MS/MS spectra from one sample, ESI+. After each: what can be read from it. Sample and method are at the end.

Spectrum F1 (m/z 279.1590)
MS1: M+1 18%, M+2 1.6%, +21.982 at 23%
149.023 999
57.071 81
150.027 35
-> [M+H]+ of C16H22O4; a weak lead is Dibutyl phthalate, CCCCOC(=O)c1ccccc1C(=O)OCCCC or something close to it. Likely class: Benzene and substituted derivatives. (p = 0.68). Eluted at 73 s. Energy setting: 30.
Possible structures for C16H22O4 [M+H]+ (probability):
- Dibutyl phthalate, CCCCOC(=O)c1ccccc1C(=O)OCCCC, p=68%
- Diisobutyl phthalate, CC(C)COC(=O)c1ccccc1C(=O)OCC(C)C, p=9%
- other, p=23%

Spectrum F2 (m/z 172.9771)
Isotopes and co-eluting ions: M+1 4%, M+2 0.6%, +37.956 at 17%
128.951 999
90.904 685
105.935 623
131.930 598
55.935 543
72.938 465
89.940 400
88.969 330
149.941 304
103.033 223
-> Likely inorganic or metal-containing ion. (p = 0.80). Eluted at 73 s. Energy setting: 30.

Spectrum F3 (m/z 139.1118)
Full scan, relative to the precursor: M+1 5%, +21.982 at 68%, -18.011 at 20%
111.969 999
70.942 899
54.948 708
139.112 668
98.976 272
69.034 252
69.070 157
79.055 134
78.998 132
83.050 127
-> The ion is C9H15O+. Some main peaks are unassigned, so the spectrum may be mixed. Eluted at 74 s. Energy setting: 30.

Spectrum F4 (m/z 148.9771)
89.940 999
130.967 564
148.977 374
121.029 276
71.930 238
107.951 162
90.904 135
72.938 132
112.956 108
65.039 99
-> Likely inorganic or metal-containing ion. (p = 0.80) The spectrum may be mixed. Eluted at 74 s. Energy setting: 30.

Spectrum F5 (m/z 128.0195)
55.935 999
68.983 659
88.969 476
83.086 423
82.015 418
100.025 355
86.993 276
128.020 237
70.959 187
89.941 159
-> Mass differences fit CO to 100.025, CH2O2 to 82.015. The spectrum may be mixed. Eluted at 75 s. Energy setting: 30.

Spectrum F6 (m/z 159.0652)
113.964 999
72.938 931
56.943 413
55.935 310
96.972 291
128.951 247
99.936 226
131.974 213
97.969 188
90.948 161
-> Best ion formula, uncertain: C7H11O4+. This spectrum alone may not be enough to confirm it. Some main peaks are unassigned, so the spectrum may be mixed. The spectrum may be mixed. Eluted at 75 s. Energy setting: 30.

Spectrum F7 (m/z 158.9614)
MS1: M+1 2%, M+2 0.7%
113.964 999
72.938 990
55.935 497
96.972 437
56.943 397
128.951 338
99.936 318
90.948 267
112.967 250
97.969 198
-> Likely inorganic or metal-containing ion. (p = 0.80). Eluted at 75 s. Energy setting: 30.

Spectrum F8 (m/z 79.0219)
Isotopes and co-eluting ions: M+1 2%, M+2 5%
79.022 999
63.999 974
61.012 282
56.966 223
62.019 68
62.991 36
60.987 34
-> Best ion formula, uncertain: C2H7OS+. (p = 0.90). Eluted at 76 s. Energy setting: 30.
Possible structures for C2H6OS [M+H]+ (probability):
- Dimethyl sulfoxide, C[S+](C)[O-], p=40%
- 2-Mercaptoethanol, OCCS, p=4%
- other, p=56%

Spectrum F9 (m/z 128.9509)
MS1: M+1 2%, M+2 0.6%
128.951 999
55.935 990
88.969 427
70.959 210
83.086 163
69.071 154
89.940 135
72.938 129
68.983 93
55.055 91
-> Probably not a sample metabolite as such: iron adduct ion, FeC2H3NO2+. (p = 0.97). Eluted at 77 s. Energy setting: 30.

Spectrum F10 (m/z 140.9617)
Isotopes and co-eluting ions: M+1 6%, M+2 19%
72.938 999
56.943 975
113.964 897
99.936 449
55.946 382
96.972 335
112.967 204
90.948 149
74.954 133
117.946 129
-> Likely inorganic or metal-containing ion. (p = 0.80). Eluted at 77 s. Energy setting: 30.

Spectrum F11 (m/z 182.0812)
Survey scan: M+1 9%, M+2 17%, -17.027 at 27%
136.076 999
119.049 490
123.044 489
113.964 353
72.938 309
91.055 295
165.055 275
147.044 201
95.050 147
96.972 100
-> [M+H]+ of C9H11NO3; best candidate, uncertain: Tyrosine, NC(Cc1ccc(O)cc1)C(=O)O. This scan alone may not settle the call. (p = 0.66). Eluted at 78 s. Energy setting: 30.
Possible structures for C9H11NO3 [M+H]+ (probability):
- Tyrosine, NC(Cc1ccc(O)cc1)C(=O)O, p=66%
- other, p=34%

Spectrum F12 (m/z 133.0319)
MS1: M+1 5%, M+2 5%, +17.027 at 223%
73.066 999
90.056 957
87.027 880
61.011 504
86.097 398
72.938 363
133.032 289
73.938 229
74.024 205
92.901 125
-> Mass differences fit CH2O2 to 87.027. By mass alone: 73.066 C4H9O+. Eluted at 78 s. Energy setting: 30.

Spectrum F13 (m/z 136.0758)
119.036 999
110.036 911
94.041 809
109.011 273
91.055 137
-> The ion is C8H10NO+. This scan alone may not settle the call. The spectrum may be mixed. Eluted at 78 s. Energy setting: 30.

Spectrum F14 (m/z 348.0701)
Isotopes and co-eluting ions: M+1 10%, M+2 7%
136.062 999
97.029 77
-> [M+H]+ of C10H14N5O7P; a weak lead is adenosine 5'-monophosphate, Nc1ncnc2c1ncn2C1OC(COP(=O)(O)O)C(O)C1O or something close to it. (p = 0.61). Eluted at 79 s. Energy setting: 30.
Possible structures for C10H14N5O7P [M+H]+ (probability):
- adenosine 5'-monophosphate, Nc1ncnc2c1ncn2C1OC(COP(=O)(O)O)C(O)C1O, p=41%
- 2'-Adenylic acid, Nc1ncnc2c1ncn2C1OC(CO)C(O)C1OP(=O)(O)O, p=22%
- 3'-AMP, Nc1ncnc2c1ncn2C1OC(CO)C(OP(=O)(O)O)C1O, p=5%
- Alpha-adenosine monophosphate, Nc1ncnc2ncn(C3OC(COP(=O)(O)O)C(O)C3O)c12, p=4%
- other, p=28%

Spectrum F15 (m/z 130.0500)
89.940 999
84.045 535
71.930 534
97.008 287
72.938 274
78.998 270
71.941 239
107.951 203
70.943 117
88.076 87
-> Best ion formula, uncertain: C5H8NO3+. This scan alone may not settle the call. Some main peaks are unassigned, so the spectrum may be mixed. The spectrum may be mixed. Eluted at 79 s. Energy setting: 30.

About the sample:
Instrument: Thermo Q Exactive Orbitrap
Method: positive mode, reversed phase
Run type: pooled QC
Sample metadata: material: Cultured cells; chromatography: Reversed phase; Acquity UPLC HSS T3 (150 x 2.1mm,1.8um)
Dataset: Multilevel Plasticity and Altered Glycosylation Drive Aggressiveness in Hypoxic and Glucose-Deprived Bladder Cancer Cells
